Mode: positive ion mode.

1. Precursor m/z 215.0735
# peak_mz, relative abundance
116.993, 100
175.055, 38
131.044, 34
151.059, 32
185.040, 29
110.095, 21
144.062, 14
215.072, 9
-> Mass differences fit CH2O2 + H2O to 151.059. No formula scored well. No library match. The spectrum may be mixed. Eluted at 65 s. Collision energy 15.

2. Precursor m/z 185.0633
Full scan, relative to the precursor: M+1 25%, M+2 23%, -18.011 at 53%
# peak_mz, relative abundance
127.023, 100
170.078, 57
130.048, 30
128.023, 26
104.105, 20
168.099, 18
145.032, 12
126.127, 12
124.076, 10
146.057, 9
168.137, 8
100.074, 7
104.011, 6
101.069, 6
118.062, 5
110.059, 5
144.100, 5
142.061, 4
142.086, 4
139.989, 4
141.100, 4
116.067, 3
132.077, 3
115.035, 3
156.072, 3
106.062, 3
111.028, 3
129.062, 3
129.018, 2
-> Fragments with one fitting formula: 130.048 C5H8NO3+. No formula scored well. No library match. Eluted at 89 s. Collision energy 12.

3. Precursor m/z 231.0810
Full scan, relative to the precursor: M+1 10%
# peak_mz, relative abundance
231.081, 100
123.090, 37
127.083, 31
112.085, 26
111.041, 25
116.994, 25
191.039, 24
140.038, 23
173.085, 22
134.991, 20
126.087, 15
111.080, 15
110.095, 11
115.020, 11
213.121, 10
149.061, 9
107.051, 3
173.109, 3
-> Fragments with one fitting formula: 111.080 C7H11O+. No formula scored well. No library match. Eluted at 73 s. Collision energy 16.

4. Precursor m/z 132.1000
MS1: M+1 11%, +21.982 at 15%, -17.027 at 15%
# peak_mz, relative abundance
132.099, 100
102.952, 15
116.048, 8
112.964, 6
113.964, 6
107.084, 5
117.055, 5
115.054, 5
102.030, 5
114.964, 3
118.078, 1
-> No formula scored well. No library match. Eluted at 148 s. Collision energy 8.1.

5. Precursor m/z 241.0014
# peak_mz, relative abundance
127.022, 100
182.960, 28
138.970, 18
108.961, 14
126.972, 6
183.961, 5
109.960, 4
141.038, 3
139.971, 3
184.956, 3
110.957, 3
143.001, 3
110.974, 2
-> Mass differences fit C5H8O4 to 108.961. Formula candidates: C6H11O6P2+, score 0.17. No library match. Eluted at 60 s. Collision energy 17.

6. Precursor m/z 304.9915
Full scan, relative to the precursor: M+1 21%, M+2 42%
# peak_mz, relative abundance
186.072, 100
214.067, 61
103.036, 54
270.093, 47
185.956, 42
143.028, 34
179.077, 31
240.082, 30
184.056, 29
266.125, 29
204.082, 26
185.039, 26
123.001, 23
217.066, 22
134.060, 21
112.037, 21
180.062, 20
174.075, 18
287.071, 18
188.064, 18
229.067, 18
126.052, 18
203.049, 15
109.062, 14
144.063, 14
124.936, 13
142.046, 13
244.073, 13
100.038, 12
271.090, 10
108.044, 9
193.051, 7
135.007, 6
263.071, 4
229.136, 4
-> Fragments with one fitting formula: 100.038 C4H6NO2+. No formula scored well. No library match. Eluted at 66 s. Collision energy 22.

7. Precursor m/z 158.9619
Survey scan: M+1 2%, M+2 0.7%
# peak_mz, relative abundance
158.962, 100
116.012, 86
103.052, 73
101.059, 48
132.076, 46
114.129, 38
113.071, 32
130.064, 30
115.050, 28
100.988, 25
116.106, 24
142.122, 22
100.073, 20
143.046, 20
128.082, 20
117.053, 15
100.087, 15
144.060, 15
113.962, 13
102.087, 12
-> No formula scored well. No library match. Eluted at 75 s. Collision energy 10.

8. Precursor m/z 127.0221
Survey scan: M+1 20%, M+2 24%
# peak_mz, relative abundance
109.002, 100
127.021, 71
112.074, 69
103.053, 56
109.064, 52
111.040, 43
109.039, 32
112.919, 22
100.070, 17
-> No formula scored well. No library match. Eluted at 88 s. Collision energy 7.7.

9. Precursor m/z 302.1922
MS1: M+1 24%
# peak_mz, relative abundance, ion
102.090, 100, C5H12NO+
123.115, 27, C9H15+
302.192, 10, C15H28NO5+ precursor
167.870, 4, 
101.021, 3, 
128.041, 2, 
134.999, 2, 
267.997, 2, 
-> C15H28NO5+; most likely C15H27NO5 as [M+H]+. No structure assigned. A better scan would help confirm this. Eluted at 122 s. Collision energy 22.
Structure candidates for C15H27NO5 [M+H]+, most likely first: CC1(C)CC(OC(=O)CCC(=O)O)CC(C)(C)N1CCO, p=39%; CCON1C(C)(C)CC(OC(=O)CCC(=O)O)CC1(C)C, p=8%; CC(O)N1C(C)(C)CC(OC(=O)CCC(=O)O)CC1(C)C, p=4%; none of these, p=49%

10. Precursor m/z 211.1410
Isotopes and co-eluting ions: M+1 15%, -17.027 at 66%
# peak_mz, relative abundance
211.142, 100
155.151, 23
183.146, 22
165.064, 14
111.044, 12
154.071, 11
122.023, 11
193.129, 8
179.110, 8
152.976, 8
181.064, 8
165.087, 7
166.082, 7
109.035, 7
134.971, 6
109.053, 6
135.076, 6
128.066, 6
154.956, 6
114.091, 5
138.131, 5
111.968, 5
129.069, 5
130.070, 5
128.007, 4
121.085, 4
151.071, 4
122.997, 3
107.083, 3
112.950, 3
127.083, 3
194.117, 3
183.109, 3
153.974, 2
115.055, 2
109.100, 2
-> Mass differences fit H2O to 193.129, CO to 183.146, C2H4 to 183.109, C2H7N to 166.082. Fragments with one fitting formula: 114.091 C6H12NO+, 109.100 C8H13+. No formula scored well. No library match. Eluted at 222 s. Collision energy 14.

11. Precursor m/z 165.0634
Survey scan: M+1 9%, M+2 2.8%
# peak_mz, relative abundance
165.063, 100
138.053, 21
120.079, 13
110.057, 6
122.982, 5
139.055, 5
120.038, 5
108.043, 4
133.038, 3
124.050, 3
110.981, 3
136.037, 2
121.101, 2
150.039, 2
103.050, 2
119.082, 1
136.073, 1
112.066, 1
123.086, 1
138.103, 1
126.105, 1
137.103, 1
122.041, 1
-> Mass differences fit HCN to 138.053, CH4O to 133.038. No formula scored well. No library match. Eluted at 192 s. Collision energy 11.

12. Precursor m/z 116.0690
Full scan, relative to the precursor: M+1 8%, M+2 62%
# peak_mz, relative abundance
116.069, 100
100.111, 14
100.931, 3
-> The ion is C5H10NO2+. Possibly formed in the source. Eluted at 173 s. Collision energy 7.

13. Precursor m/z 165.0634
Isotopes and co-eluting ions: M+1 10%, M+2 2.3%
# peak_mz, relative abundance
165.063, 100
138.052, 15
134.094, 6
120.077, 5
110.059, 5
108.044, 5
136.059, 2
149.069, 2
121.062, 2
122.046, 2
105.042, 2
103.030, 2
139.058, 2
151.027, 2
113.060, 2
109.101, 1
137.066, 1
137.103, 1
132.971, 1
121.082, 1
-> Mass differences fit HCN to 138.052, C2H4O2 to 105.042. No formula scored well. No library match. Eluted at 236 s. Collision energy 11.

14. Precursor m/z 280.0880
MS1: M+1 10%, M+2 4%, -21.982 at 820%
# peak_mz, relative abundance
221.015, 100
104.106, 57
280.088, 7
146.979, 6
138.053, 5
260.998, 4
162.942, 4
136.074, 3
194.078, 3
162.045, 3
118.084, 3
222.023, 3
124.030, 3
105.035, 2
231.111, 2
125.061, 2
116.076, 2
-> Mass differences fit C3H9N to 221.015. Formula candidates: C10H15N3NaO5+, score 0.12. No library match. Eluted at 116 s. Collision energy 20.

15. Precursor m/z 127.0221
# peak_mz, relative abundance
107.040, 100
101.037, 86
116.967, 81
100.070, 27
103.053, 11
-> No formula scored well. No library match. Eluted at 151 s. Collision energy 7.7.

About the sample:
Species: Homo sapiens
MS platform: Agilent 6550 QTOF
This injection: method: RPLC positive mode; material: follicular fluid; fertility status: Control; sample source: Follicular fluid
Data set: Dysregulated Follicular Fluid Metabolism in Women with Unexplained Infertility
